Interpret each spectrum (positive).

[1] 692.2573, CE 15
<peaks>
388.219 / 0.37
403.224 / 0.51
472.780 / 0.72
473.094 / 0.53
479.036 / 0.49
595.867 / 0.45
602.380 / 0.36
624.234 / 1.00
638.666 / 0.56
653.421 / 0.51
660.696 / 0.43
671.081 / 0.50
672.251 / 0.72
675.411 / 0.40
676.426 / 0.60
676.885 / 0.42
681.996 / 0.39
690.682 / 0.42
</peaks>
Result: Neutral losses: HF to 672.251. The spectrum may be mixed. It comes off at 11.3 min.

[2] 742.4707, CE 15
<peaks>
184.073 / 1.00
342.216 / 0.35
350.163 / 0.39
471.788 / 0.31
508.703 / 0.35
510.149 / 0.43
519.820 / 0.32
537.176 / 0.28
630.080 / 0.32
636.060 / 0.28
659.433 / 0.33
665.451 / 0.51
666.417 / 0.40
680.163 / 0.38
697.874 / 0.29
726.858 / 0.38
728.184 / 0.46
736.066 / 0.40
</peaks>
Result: No confident match or formula. The spectrum may be mixed. It comes off at 11.4 min.

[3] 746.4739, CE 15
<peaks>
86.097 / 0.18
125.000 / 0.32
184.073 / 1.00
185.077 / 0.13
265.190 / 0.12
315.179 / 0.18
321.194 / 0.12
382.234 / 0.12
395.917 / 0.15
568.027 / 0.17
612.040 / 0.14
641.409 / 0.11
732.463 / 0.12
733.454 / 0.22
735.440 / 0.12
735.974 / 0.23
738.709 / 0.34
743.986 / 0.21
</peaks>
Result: Peaks explained: 732.463 C41H67NO8P+, 184.073 C5H15NO4P+, 125.000 C2H6O4P+, 86.097 C5H12N+. Likely the lipid PC 34:8 (C42H68NO8P, [M+H]+). The spectrum may be mixed. It comes off at 11.9 min.

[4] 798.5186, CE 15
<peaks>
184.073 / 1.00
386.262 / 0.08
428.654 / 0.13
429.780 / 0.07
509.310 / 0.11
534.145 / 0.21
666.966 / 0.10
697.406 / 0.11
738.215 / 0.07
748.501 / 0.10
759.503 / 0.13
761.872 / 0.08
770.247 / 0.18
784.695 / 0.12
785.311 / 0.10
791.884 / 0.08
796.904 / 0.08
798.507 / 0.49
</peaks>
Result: No annotation. The spectrum may be mixed. It comes off at 11.9 min.

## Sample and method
Mass spectrometer: Waters SYNAPT G2-S
